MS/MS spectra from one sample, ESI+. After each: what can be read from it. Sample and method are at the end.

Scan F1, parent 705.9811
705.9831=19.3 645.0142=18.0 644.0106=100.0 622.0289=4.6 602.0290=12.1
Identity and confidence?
Not annotated. Retention 0.4 min.

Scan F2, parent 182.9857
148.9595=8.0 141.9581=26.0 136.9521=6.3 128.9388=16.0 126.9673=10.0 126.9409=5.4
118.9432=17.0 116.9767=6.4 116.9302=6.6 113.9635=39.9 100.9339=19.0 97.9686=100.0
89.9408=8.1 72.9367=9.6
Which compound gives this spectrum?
Likely inorganic or metal-containing ion. Retention 0.5 min.

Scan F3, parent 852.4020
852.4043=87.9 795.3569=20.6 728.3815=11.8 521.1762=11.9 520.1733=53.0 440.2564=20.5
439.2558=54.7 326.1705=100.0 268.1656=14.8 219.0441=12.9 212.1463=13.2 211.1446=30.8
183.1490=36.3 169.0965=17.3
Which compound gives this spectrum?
Not annotated. Retention 2.6 min.

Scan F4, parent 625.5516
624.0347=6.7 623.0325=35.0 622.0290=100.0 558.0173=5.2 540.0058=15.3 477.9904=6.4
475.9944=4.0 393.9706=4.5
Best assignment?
Ion formula C37H73N2O5+; adduct and structure open. Some main peaks are unassigned, so the spectrum may be mixed. Retention 6.9 min.

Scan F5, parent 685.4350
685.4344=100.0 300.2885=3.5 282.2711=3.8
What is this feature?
Ion formula C42H63NaO4P+; adduct and structure open. Another ion of the same compound would help confirm this. Retention 7.5 min.

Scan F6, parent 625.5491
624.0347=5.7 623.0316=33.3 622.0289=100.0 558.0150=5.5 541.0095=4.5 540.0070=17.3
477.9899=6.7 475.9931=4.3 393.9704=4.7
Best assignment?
Ion formula C37H73N2O5+; adduct and structure open. Some main peaks are unassigned, so the spectrum may be mixed. Retention 7.6 min.

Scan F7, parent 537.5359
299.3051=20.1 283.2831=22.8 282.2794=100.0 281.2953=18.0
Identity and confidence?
[M+H]+ of C34H68N2O2; a weak lead is N-[2-(hexadecanoylamino)ethyl]hexadecanamide, CCCCCCCCCCCCCCCC(=O)NCCNC(=O)CCCCCCCCCCCCCCC or something close to it. Retention 7.9 min.
Chance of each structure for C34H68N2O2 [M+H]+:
- N-[2-(hexadecanoylamino)ethyl]hexadecanamide, CCCCCCCCCCCCCCCC(=O)NCCNC(=O)CCCCCCCCCCCCCCC 0.68
- none of these 0.32
Peak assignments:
- 299.3051: C18H39N2O+
- 282.2794: C18H36NO+
- 281.2953: C18H37N2+

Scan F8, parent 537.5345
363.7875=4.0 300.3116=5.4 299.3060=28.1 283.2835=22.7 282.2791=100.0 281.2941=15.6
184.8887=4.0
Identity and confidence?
Ion formula probably C34H69N2O2+. A better scan would help confirm this. Retention 8.4 min.
Chance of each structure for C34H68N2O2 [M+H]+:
- N-[2-(hexadecanoylamino)ethyl]hexadecanamide, CCCCCCCCCCCCCCCC(=O)NCCNC(=O)CCCCCCCCCCCCCCC 0.45
- none of these 0.55
Peak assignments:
- 299.3060: C18H39N2O+
- 282.2791: C18H36NO+

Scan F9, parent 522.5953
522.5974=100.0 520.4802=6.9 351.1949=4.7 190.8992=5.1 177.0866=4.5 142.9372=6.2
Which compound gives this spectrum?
Ion formula probably C36H76N+. A better scan would help confirm this. Retention 8.6 min.

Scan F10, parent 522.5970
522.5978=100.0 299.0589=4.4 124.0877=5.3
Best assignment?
Ion formula C36H76N+; adduct and structure open. A better scan would help confirm this. Retention 8.7 min.

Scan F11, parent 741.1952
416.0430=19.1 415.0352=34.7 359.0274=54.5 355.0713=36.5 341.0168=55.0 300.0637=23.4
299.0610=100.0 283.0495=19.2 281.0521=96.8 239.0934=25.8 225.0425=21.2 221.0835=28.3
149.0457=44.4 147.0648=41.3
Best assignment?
Fragments with one fitting formula: 149.0457 C6H5N4O+. Retention 8.7 min.

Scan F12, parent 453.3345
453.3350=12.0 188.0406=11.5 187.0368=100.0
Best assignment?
Ion formula probably C28H46NaO3+. Retention 8.8 min.
Chance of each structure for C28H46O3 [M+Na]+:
- Cc1c(O)cc2c(c1C=O)OC(C)(CCCC(C)CCCC(C)CCCC(C)C)CC2 0.11
- Cc1cc(O)c(C=O)c2c1OC(C)(CCCC(C)CCCC(C)CCCC(C)C)CC2 0.10
- CC(=O)c1c(O)ccc2c1OC(C)(CCCC(C)CCCC(C)CCCC(C)C)CC2 0.06
- CC(=O)c1cc2c(cc1O)OC(C)(CCCC(C)CCCC(C)CCCC(C)C)CC2 0.04
- none of these 0.69
Peak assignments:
- 453.3350: C28H46NaO3+ (precursor)
- 187.0368: C9H8NaO3+

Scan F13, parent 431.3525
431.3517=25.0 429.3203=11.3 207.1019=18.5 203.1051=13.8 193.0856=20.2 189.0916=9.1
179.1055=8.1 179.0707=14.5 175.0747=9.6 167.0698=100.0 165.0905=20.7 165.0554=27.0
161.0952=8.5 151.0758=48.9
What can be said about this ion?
C28H47O3+; most likely C28H46O3 as [M+H]+. No structure assigned. Retention 8.9 min.
Chance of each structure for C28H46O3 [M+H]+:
- CC1=C(C)C2=C(CCC(C)(CCCC(C)CCCC(C)CCCC(C)C)O2)C(=O)C1=O 0.11
- CC(=CCC1=C(O)C(C)=C(C)C(=O)C1=O)CCCC(C)CCCC(C)CCCC(C)C 0.06
- Cc1c(O)cc2c(c1C)OC(C)(CCCC(C)CCCC(C)CCCC(C)C)CC2=O 0.05
- Cc1c(O)cc2c(c1C=O)OC(C)(CCCC(C)CCCC(C)CCCC(C)C)CC2 0.03
- none of these 0.75
Peak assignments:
- 431.3517: C28H47O3+ (precursor)
- 207.1019: C12H15O3+
- 193.0856: C11H13O3+
- 189.0916: C12H13O2+
- 179.0707: C10H11O3+
- 175.0747: C11H11O2+
- 167.0698: C9H11O3+
- 165.0905: C10H13O2+
- 165.0554: C9H9O3+
- 151.0758: C9H11O2+

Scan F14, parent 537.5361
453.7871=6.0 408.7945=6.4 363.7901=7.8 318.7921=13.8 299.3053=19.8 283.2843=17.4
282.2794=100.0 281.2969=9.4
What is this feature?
[M+H]+ of C34H68N2O2; a weak lead is N-[2-(hexadecanoylamino)ethyl]hexadecanamide, CCCCCCCCCCCCCCCC(=O)NCCNC(=O)CCCCCCCCCCCCCCC or something close to it. Class: Fatty Acyls. Retention 9.0 min.
Chance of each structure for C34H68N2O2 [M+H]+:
- N-[2-(hexadecanoylamino)ethyl]hexadecanamide, CCCCCCCCCCCCCCCC(=O)NCCNC(=O)CCCCCCCCCCCCCCC 0.65
- none of these 0.35
Peak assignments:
- 299.3053: C18H39N2O+
- 282.2794: C18H36NO+

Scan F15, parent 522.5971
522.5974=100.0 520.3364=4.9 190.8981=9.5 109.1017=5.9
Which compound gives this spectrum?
Ion formula C36H76N+; adduct and structure open. Retention 9.3 min.

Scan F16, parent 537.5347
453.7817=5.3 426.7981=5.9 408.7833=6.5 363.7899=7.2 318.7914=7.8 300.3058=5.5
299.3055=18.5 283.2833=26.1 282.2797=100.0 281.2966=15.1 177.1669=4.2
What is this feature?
[M+H]+ of C34H68N2O2; a weak lead is N-[2-(hexadecanoylamino)ethyl]hexadecanamide, CCCCCCCCCCCCCCCC(=O)NCCNC(=O)CCCCCCCCCCCCCCC or something close to it. Class: Fatty Acyls. Retention 9.4 min.
Chance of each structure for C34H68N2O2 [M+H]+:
- N-[2-(hexadecanoylamino)ethyl]hexadecanamide, CCCCCCCCCCCCCCCC(=O)NCCNC(=O)CCCCCCCCCCCCCCC 0.63
- none of these 0.37
Peak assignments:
- 299.3055: C18H39N2O+
- 282.2797: C18H36NO+
- 281.2966: C18H37N2+

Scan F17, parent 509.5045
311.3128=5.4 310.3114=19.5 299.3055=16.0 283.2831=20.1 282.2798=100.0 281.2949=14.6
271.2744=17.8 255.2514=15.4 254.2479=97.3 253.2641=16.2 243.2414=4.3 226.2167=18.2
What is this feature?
[M+H]+ of C32H64N2O2; a weak lead is N-[2-(tetradecanoylamino)ethyl]hexadecanamide, CCCCCCCCCCCCCCCC(=O)NCCNC(=O)CCCCCCCCCCCCC or something close to it. Class: Fatty Acyls. Retention 9.4 min.
Chance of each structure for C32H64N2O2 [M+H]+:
- N-[2-(tetradecanoylamino)ethyl]hexadecanamide, CCCCCCCCCCCCCCCC(=O)NCCNC(=O)CCCCCCCCCCCCC 0.50
- none of these 0.50
Peak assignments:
- 310.3114: C20H40NO+
- 299.3055: C18H39N2O+
- 282.2798: C18H36NO+
- 281.2949: C18H37N2+
- 271.2744: C16H35N2O+
- 254.2479: C16H32NO+
- 253.2641: C16H33N2+
- 226.2167: C14H28NO+

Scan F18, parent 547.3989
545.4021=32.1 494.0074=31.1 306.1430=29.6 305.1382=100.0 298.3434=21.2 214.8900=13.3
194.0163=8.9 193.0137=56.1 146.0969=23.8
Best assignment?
C33H55O6+; most likely C33H54O6 as [M+H]+. No structure assigned. A better scan would help confirm this. Retention 9.6 min.
Chance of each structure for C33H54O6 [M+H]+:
- Tris(2-ethylhexyl)trimellitate, CCCCC(CC)COC(=O)c1ccc(C(=O)OCC(CC)CCCC)c(C(=O)OCC(CC)CCCC)c1 0.30
- trioctyl benzene-1,2,4-tricarboxylate, CCCCCCCCOC(=O)c1ccc(C(=O)OCCCCCCCC)c(C(=O)OCCCCCCCC)c1 0.25
- CCCCCC(C)COC(=O)c1ccc(C(=O)OCCC(C)CCCC)c(C(=O)OCCCCC(C)CC)c1 0.03
- trioctan-2-yl benzene-1,2,4-tricarboxylate, CCCCCCC(C)OC(=O)c1ccc(C(=O)OC(C)CCCCCC)c(C(=O)OC(C)CCCCCC)c1 0.03
- none of these 0.39
Peak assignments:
- 305.1382: C17H21O5+
- 193.0137: C9H5O5+

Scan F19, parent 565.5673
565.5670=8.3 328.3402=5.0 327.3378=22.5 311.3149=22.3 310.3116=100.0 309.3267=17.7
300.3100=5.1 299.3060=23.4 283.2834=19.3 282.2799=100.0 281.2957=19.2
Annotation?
[M+H]+ of C36H72N2O2; probably N-[2-(hexadecanoylamino)ethyl]octadecanamide, CCCCCCCCCCCCCCCCCC(=O)NCCNC(=O)CCCCCCCCCCCCCCC or a near isomer. Class: Fatty Acyls. Retention 9.7 min.
Chance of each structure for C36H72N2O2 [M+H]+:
- N-[2-(hexadecanoylamino)ethyl]octadecanamide, CCCCCCCCCCCCCCCCCC(=O)NCCNC(=O)CCCCCCCCCCCCCCC 0.73
- none of these 0.27
Peak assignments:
- 565.5670: C36H73N2O2+ (precursor)
- 327.3378: C20H43N2O+
- 310.3116: C20H40NO+
- 309.3267: C20H41N2+
- 299.3060: C18H39N2O+
- 282.2799: C18H36NO+
- 281.2957: C18H37N2+

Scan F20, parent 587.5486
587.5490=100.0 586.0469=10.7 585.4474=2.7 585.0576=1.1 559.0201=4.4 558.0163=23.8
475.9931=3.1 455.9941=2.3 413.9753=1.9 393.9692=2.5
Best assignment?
Ion formula C36H72N2NaO2+; adduct and structure open. Another ion of the same compound would help confirm this. Retention 9.7 min.

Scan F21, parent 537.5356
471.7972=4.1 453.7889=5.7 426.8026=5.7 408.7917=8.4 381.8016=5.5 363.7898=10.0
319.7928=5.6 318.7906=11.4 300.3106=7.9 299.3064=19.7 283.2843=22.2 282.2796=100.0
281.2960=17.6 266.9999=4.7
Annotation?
[M+H]+ of C34H68N2O2; a weak lead is N-[2-(hexadecanoylamino)ethyl]hexadecanamide, CCCCCCCCCCCCCCCC(=O)NCCNC(=O)CCCCCCCCCCCCCCC or something close to it. Class: Fatty Acyls. Retention 9.8 min.
Chance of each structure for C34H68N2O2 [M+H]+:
- N-[2-(hexadecanoylamino)ethyl]hexadecanamide, CCCCCCCCCCCCCCCC(=O)NCCNC(=O)CCCCCCCCCCCCCCC 0.64
- none of these 0.36
Peak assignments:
- 299.3064: C18H39N2O+
- 282.2796: C18H36NO+
- 281.2960: C18H37N2+

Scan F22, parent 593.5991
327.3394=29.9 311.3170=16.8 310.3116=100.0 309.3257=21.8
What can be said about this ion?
[M+H]+ of C38H76N2O2; probably CCCCCCCCCCCCCCCCCC(=O)NCCNC(=O)CCCCCCCCCCCCCCCCC or a near isomer. Class: Fatty Acyls. Retention 10.0 min.
Chance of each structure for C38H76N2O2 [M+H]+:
- CCCCCCCCCCCCCCCCCC(=O)NCCNC(=O)CCCCCCCCCCCCCCCCC 0.75
- none of these 0.25
Peak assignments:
- 310.3116: C20H40NO+
- 309.3257: C20H41N2+

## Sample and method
This injection: blank injection
